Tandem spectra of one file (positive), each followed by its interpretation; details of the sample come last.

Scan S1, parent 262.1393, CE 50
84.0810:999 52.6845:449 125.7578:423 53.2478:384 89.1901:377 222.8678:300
The ion is C10H20N3O5+. This scan alone may not settle the call. Some main peaks are unassigned, so the spectrum may be mixed. RT 13.5 min.

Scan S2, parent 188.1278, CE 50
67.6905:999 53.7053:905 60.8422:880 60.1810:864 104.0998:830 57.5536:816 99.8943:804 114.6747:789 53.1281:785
The ion is C9H18NO3+. This scan alone may not settle the call. Some main peaks are unassigned, so the spectrum may be mixed. RT 13.5 min.

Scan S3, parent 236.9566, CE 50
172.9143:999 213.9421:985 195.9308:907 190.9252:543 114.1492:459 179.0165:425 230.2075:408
Likely inorganic or metal-containing ion. (p = 0.80). RT 13.5 min.

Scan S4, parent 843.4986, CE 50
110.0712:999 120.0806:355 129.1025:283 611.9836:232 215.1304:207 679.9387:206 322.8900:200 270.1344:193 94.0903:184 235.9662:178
Fragments with one fitting formula: 129.1025 C6H13N2O+, 120.0806 C8H10N+, 110.0712 C5H8N3+. Often a marker: 120.0806 (phenylalanine immonium), 110.0712 (histidine immonium); isomers are possible. No confident formula. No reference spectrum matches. RT 13.5 min.

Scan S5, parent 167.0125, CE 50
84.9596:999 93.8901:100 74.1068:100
Likely inorganic or metal-containing ion. This scan alone may not settle the call. (p = 0.78). RT 13.5 min.

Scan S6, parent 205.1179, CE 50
84.0807:999[C5H10N+ loss of C3H7NO4] 130.0862:293[C6H12NO2+ loss of C2H5NO2] 118.9440:157 139.2364:154 89.2055:153 50.5935:147 52.4883:147 57.1288:146 46.8289:145
The ion is C8H17N2O4+. Class: Carboxylic acids and derivatives. (p = 1.00). RT 13.5 min.
Candidates for C8H16N2O4 [M+H]+, with the chance of each: 0.43 CML - carboxymethyl lysine, NC(CCCCNCC(=O)O)C(=O)O | 0.57 something else

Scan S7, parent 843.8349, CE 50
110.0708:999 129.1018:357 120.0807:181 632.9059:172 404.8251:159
Fragments with one fitting formula: 129.1018 C6H13N2O+, 120.0807 C8H10N+, 110.0708 C5H8N3+. Often a marker: 120.0807 (phenylalanine immonium), 110.0708 (histidine immonium); isomers are possible. No confident formula. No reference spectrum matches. The spectrum may be mixed. RT 13.5 min.

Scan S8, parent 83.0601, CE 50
42.0338:999[C2H4N+ loss of C2H3N] 83.0603:311[C4H7N2+ precursor]
The ion is C4H7N2+. This scan alone may not settle the call. (p = 0.98). RT 13.6 min.

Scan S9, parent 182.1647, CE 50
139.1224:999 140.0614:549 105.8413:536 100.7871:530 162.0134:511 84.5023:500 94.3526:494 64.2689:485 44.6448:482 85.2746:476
Ion formula probably C10H20N3+. Some main peaks are unassigned, so the spectrum may be mixed. RT 13.6 min.

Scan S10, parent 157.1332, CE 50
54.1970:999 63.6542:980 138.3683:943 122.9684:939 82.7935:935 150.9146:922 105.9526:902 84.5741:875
Ion formula probably C8H17N2O+. This scan alone may not settle the call. Some main peaks are unassigned, so the spectrum may be mixed. RT 13.6 min.

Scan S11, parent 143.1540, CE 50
100.1122:999[C6H14N+ loss of C2H5N] 72.0809:720[C4H10N+ loss of C4H9N] 58.1031:247 70.2056:187
The ion is C8H19N2+. (p = 1.00) The spectrum may be mixed. RT 13.6 min.

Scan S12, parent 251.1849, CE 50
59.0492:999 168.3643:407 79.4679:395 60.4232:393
The ion is C12H27O5+. This scan alone may not settle the call. Some main peaks are unassigned, so the spectrum may be mixed. RT 13.6 min.

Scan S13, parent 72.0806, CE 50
72.0807:999[C4H10N+ precursor] 55.0543:370[C4H7+ loss of NH3] 70.2466:115
The ion is C4H10N+. This scan alone may not settle the call. (p = 0.98). RT 13.6 min.

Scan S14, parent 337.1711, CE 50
70.0651:999[C4H8N+] 337.1717:596[C12H25N4O7+ precursor] 125.8482:542 307.5499:442
Likely formula C12H24N4O7 ([M+H]+, ion C12H25N4O7+). This scan alone may not settle the call. (p = 0.87). RT 13.6 min.

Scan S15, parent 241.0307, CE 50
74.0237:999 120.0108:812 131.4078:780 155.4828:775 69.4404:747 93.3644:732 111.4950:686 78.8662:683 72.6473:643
[M+H]+ of C6H12N2O4S2, probably Cystine, NC(CSSCC(N)C(=O)O)C(=O)O. Some main peaks are unassigned, so the spectrum may be mixed. RT 13.6 min.

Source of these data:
Source: Homo sapiens (uninfected)
Instrument: Thermo Orbitrap Exploris 240
Run details: health: uninfected; material: red blood cells; treatment: vehicle (DMSO); time: 8 h; chromatography: HILIC; Atlantis Premier BEH Z-HILIC (100 x 2.1mm, 1.7um)
Project: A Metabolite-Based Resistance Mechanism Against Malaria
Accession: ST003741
